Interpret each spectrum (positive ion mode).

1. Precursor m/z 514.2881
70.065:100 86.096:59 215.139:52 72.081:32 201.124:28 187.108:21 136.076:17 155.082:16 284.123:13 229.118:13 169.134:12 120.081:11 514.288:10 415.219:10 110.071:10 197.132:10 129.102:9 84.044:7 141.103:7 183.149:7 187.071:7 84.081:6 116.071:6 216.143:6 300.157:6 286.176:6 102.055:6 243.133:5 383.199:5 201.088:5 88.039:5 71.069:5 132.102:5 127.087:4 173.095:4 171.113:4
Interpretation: C23H40N5O8+; most likely C23H39N5O8 as [M+H]+. No structure assigned. A better scan would help confirm this. Estimated probability 0.90. RT 125 s.

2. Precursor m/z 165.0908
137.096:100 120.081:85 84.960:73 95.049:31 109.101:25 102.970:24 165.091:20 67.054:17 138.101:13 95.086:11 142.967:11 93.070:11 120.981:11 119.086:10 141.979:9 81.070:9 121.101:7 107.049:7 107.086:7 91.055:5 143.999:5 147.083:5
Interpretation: Precursor loses CO to 137.096. Low-mass fragments fit 120.081 C8H10N+, 109.101 C8H13+, 67.054 C5H7+. RT 131 s.

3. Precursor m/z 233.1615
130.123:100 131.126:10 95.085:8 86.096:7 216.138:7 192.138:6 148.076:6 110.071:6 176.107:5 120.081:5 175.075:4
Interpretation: Low-mass fragments fit 95.085 C7H11+, 86.096 C5H12N+. Formula candidates: C9H21N4O3+ (66% of fragment height). RT 129 s.

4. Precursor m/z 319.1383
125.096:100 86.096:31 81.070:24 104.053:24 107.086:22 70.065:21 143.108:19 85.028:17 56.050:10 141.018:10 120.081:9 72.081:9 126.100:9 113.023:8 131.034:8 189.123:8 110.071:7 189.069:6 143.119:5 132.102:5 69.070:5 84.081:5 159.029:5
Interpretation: Low-mass fragments fit 107.086 C8H11+, 86.096 C5H12N+, 81.070 C6H9+. RT 129 s.

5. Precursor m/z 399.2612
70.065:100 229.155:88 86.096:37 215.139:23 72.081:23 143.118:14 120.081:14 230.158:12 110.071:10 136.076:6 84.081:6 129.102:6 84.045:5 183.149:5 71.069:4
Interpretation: Fragment formulas: 229.155 C11H21N2O3+, 215.139 C10H19N2O3+, 86.096 C5H12N+, 70.065 C4H8N+. Tentatively CCC(C)C(NC(=O)C1CCCN1C(=O)C(NC(=O)C(C)N)C(C)C)C(=O)O or a related isomer (C19H34N4O5, [M+H]+). Estimated probability 0.52. RT 129 s.
Ranked candidates for C19H34N4O5 [M+H]+: CCC(C)C(NC(=O)C1CCCN1C(=O)C(NC(=O)C(C)N)C(C)C)C(=O)O: 0.12 | CCC(C)C(NC(=O)C1CCCN1C(=O)C(C)NC(=O)C(N)C(C)C)C(=O)O (in silico): 0.04 | something else: 0.84

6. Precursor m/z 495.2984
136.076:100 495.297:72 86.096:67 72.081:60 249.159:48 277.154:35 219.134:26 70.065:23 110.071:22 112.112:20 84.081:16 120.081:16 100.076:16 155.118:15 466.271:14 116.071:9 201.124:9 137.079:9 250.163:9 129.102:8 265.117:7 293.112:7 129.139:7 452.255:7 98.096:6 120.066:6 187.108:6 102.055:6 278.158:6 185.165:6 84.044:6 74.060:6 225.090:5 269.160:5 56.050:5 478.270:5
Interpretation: C28H39N4O4+; most likely C28H38N4O4 as [M+H]+. No structure assigned. A better scan would help confirm this. Estimated probability 0.74. RT 125 s.
Ranked candidates for C28H38N4O4 [M+H]+: O=C1CC2NCCCNCCCCN(CCCN1)C(=O)CCc1ccc(O)c(c1)Oc1ccc2cc1 (in silico): 0.12 | something else: 0.88

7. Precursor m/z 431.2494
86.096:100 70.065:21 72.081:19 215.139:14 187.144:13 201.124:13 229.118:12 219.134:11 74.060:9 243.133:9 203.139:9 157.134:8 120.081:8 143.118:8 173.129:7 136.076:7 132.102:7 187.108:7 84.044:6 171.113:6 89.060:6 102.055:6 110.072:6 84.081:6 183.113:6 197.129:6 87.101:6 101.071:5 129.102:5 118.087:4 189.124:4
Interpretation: Tentatively CCC(C)C(N)C(=O)NC(C)C(=O)NC(C(=O)NC(CCC(=O)O)C(=O)O)C(C)C or a related isomer (C19H34N4O7, [M+H]+). Estimated probability 0.51. RT 128 s.

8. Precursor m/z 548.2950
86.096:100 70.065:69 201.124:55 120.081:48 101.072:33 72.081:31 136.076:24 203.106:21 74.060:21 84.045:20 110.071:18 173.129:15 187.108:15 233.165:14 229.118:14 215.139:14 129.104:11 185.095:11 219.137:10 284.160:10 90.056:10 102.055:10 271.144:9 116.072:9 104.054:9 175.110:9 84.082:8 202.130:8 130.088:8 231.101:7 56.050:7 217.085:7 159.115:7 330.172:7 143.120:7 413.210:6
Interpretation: C23H42N5O10+; most likely C23H41N5O10 as [M+H]+. No structure assigned. Estimated probability 0.82. RT 125 s.

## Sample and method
Species: Mus musculus
Mass spectrometer: Q-Exactive
Preparation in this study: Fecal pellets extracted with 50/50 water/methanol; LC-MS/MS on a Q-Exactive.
Time: collection 4
Cage: 7
Medium: high-fat diet
Extract: 50/50 water/methanol
Genotype: LDLR knockout
Treatment: room air control
Setting: On counter
Latitude and longitude as deposited: 32.84 N, 117.26 W
Material: feces
Dose: 6 weeks
Title: Mouse Fecal Metabolites
